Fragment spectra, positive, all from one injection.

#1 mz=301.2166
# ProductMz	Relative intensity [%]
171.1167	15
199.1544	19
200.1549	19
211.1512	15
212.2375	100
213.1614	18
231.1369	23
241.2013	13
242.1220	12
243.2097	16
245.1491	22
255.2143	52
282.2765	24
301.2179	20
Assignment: Tentative composition C20H29O2+. Some main peaks are unassigned, so the spectrum may be mixed. Elutes at 6.5 min.

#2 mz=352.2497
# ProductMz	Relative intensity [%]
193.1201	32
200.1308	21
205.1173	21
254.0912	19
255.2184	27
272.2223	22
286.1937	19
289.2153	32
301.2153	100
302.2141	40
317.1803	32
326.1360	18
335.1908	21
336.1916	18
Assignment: Tentative composition C20H34NO4+. A better scan would help confirm this. Some main peaks are unassigned, so the spectrum may be mixed. Elutes at 6.6 min.

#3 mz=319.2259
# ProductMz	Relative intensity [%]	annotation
189.1281	8	C13H17O+
191.1437	19	C13H19O+
199.1497	19
203.1440	9
217.1221	9	C14H17O2+
217.1563	20
229.2008	10
245.2262	11	C18H29+ (loss of C2H2O3)
255.2111	100	C19H27+ (loss of CH2O2 + H2O)
256.2124	21
273.2219	46	C19H29O+ (loss of CH2O2)
274.2229	12
301.2141	14
319.2276	51	precursor
Assignment: Likely formula C20H30O3 ([M+H]+, ion C20H31O3+). A better scan would help confirm this. Elutes at 6.6 min.
Chance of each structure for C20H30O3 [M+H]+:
  (Ent-7alpha)-7-Hydroxy-8(14),15-pimaradien-19-oic acid, C=CC1(C)C=C2C(O)CC3C(C)(C(=O)O)CCCC3(C)C2CC1: 9%
  7alpha-Hydroxykaur-16-en-19-oic acid, C=C1CC23CC1CCC2C1(C)CCCC(C)(C(=O)O)C1CC3O: 3%
  none of these: 88%

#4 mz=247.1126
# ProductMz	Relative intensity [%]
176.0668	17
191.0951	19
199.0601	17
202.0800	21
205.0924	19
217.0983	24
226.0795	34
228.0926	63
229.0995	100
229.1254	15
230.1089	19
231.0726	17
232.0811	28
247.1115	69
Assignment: Tentative composition C18H15O+. A better scan would help confirm this. Elutes at 6.6 min.

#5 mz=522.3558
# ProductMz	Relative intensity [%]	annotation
184.0736	100	C5H15NO4P+
193.0856	8	C11H13O3+
228.9516	8
231.1169	10	C18H15+
232.1139	9
253.1197	7	C10H22O5P+
311.1645	8
320.9209	7
321.1632	8
330.0861	8
374.1541	9
386.1739	10
409.1298	7
491.2579	8
Assignment: Tentative composition C26H53NO7P+. Class: Glycerophospholipids. Elutes at 6.6 min.

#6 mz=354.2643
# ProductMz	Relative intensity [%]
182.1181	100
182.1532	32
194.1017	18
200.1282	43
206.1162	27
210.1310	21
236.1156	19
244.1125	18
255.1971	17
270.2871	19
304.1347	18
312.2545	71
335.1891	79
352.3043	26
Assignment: The ion is C20H36NO4+. Some main peaks are unassigned, so the spectrum may be mixed. Elutes at 6.6 min.

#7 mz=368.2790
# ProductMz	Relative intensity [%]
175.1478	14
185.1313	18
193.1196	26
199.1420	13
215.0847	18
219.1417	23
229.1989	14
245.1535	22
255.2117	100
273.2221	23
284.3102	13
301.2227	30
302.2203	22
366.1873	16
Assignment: The ion is C21H38NO4+. Some main peaks are unassigned, so the spectrum may be mixed. Elutes at 6.7 min.

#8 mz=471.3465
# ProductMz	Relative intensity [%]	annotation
175.1511	3
187.1513	3
189.1637	8	C14H21+
190.1639	3
191.1839	3
217.1585	8	C15H21O+
229.2035	3
235.1683	16	C15H23O2+
271.2043	3	C19H27O+
317.2124	3
407.3349	6
425.3423	16	C29H45O2+ (loss of CH2O2)
426.3454	8
471.3474	100	precursor
Assignment: The ion is C30H47O4+. Class: Prenol lipids. A better scan would help confirm this. Elutes at 6.7 min.
Chance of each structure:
  euscaphic acid, CC1CCC2(C(=O)O)CCC3(C)C(=CCC4C5(C)CC(O)C(O)C(C)(C)C5CCC43C)C2C1(C)O as [M+H-H2O]+: 29%
  Dillenic acid B, CC1(C(=O)O)CCC2(C)CCC3(C)C(=CCC4C5(C)CC(=O)C(O)C(C)(C)C5CCC43C)C2C1 as [M+H]+: 11%
  none of these: 60%

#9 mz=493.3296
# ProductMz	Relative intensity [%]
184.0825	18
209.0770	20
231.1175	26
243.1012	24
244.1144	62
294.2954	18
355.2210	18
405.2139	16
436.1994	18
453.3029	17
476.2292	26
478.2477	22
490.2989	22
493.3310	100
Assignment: Tentative composition C30H46NaO4+. A better scan would help confirm this. Some main peaks are unassigned, so the spectrum may be mixed. Elutes at 6.7 min.

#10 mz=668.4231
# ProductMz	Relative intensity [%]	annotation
231.1704	47	C11H23N2O3+
236.2036	18
264.1998	27
317.2083	18	C15H29N2O5+
323.2357	30	C23H31O+
333.2168	33	C19H29N2O3+
349.2319	40
351.2249	19
369.3145	19	C26H41O+
373.2300	100	C13H33N4O8+
374.2376	26	C16H32N5O5+
395.2986	18
402.2411	34	C24H34O5+•
420.2481	18	C22H34N3O5+
Assignment: Likely formula C33H57N5O9 ([M+H]+, ion C33H58N5O9+). A better scan would help confirm this. Elutes at 6.7 min.
Chance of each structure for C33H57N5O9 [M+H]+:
  Stephensiolide F, CCCCCCC=CCCCC(=O)NC1C(=O)NC(CO)C(=O)NC(CO)C(=O)NC(C(C)C)C(=O)NC(C(C)CC)C(=O)OC1C: 22%
  none of these: 78%

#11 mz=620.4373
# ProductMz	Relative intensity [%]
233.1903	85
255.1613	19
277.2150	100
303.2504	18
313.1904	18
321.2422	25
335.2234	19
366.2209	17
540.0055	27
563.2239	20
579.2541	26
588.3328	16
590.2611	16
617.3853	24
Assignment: Tentative composition C32H62NO10+. Elutes at 6.8 min.

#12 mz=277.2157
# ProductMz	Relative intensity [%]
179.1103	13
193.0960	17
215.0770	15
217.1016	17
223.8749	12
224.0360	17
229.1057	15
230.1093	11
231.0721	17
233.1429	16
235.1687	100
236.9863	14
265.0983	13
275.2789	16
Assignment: Likely formula C18H28O2 ([M+H]+, ion C18H29O2+). Some main peaks are unassigned, so the spectrum may be mixed. Elutes at 6.8 min.

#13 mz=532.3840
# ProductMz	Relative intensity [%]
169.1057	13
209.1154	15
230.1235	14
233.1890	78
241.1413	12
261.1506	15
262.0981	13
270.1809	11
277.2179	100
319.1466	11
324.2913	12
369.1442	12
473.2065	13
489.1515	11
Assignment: Tentative composition C28H54NO8+. Elutes at 6.8 min.

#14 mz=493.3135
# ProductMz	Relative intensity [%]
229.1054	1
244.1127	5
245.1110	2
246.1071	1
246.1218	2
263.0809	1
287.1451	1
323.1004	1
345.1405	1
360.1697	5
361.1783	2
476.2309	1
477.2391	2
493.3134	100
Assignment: Tentative composition C26H46NaO7+. Another ion of the same compound would help confirm this. Elutes at 6.8 min.

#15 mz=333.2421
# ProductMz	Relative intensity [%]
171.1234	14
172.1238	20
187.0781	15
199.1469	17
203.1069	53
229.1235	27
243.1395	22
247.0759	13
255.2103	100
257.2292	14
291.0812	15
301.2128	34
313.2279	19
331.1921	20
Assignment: The ion is C21H33O3+. Some main peaks are unassigned, so the spectrum may be mixed. Elutes at 6.8 min.

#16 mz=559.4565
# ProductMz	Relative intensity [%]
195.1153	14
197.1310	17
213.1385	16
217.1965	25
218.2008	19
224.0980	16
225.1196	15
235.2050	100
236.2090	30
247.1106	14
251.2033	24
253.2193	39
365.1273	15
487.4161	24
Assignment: Tentative composition C32H63O7+. Some main peaks are unassigned, so the spectrum may be mixed. Elutes at 6.9 min.

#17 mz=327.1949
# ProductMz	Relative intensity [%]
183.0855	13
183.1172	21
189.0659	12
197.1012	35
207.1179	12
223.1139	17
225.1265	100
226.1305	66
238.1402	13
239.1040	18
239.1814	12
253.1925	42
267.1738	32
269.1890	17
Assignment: The ion is C21H27O3+. Some main peaks are unassigned, so the spectrum may be mixed. Elutes at 6.9 min.

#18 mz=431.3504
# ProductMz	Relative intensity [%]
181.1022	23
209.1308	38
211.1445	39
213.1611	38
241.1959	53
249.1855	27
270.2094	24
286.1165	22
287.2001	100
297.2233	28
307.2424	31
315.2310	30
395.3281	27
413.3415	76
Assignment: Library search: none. Candidate ion formulas, none certain: C28H47O3+ (33% of fragment height). If C28H47O3+: assigned ions: 413.3415 C28H45O2+, 315.2310 C21H31O2+, 287.2001 C19H27O2+, 249.1855 C16H25O2+, 241.1959 C18H25+. Mass differences fit 2 H2O to 395.3281. Elutes at 6.9 min.

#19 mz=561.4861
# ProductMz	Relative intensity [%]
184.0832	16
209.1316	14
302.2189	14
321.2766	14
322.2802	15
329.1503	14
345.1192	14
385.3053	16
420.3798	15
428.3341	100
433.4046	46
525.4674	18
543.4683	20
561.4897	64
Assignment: Tentative composition C36H65O4+. Some main peaks are unassigned, so the spectrum may be mixed. Elutes at 6.9 min.

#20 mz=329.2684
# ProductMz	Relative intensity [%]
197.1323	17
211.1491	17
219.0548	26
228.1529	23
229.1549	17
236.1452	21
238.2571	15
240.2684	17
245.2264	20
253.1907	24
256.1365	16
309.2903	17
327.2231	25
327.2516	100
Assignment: Tentative composition C19H37O4+. A better scan would help confirm this. Some main peaks are unassigned, so the spectrum may be mixed. Elutes at 7.0 min.

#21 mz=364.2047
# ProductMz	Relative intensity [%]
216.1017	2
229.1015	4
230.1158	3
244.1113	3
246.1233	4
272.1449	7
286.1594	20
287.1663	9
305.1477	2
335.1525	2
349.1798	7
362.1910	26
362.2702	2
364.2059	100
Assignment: Tentative composition C27H26N+. A better scan would help confirm this. Elutes at 7.0 min.

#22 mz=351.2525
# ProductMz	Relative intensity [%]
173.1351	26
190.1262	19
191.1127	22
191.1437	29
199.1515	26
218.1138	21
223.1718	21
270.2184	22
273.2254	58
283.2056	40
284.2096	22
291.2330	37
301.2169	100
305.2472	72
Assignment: The ion is C21H35O4+. Some main peaks are unassigned, so the spectrum may be mixed. Elutes at 7.1 min.

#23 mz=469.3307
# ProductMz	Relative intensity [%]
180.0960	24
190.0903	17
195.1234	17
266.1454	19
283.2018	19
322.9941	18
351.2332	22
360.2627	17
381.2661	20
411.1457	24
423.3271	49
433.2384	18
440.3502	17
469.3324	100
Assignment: The ion is C30H45O4+. Some main peaks are unassigned, so the spectrum may be mixed. Elutes at 7.1 min.

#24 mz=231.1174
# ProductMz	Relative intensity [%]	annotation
190.0803	11
205.0882	8
212.0638	6
213.0665	8
213.0990	7
215.0848	100	C17H11+ (loss of CH4)
216.0929	75	C17H12+•
217.0964	24
217.1582	7
217.8529	5
223.0624	7
225.1603	6
229.0995	8
229.2305	4
Assignment: Tentative composition C18H15+. The call may need more than this one scan. Elutes at 7.1 min.

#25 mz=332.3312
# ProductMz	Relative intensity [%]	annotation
240.2689	100	C16H34N+ (loss of C7H8)
241.2726	13
332.3313	53	precursor
Assignment: Tentatively Benzyl-dimethyl-tetradecylammonium, CCCCCCCCCCCCCC[N+](C)(C)Cc1ccccc1 or a related isomer (C23H42N, [M]+). Class: Benzene and substituted derivatives. Elutes at 7.1 min.
Chance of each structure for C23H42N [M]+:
  Benzyl-dimethyl-tetradecylammonium, CCCCCCCCCCCCCC[N+](C)(C)Cc1ccccc1: 49%
  none of these: 51%

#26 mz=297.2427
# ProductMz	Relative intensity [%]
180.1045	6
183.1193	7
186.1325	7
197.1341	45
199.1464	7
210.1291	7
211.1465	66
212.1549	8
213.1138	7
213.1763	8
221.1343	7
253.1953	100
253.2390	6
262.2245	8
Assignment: Tentative composition C18H33O3+. A better scan would help confirm this. Some main peaks are unassigned, so the spectrum may be mixed. Elutes at 7.2 min.

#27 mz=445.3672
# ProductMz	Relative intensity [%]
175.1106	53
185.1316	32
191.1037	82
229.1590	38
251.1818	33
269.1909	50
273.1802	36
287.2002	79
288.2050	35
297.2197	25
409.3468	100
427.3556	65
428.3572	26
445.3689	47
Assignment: The ion is C29H49O3+. A better scan would help confirm this. Elutes at 7.2 min.

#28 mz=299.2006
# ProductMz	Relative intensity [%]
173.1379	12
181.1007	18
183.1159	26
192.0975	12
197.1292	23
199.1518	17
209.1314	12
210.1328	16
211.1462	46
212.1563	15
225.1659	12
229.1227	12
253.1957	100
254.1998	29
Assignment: The ion is C20H27O2+. Elutes at 7.2 min.

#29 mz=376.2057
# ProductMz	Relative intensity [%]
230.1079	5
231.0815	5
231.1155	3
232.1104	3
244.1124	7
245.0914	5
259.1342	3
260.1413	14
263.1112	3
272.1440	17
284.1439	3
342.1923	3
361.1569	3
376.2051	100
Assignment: Tentative composition C28H26N+. Elutes at 7.2 min.

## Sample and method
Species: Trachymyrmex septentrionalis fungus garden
Mass spectrometer: maXis
Extract: dichloromethane/methanol
Method: C18 reversed phase, ESI, maXis Q-TOF
Material: fungus garden
Dataset: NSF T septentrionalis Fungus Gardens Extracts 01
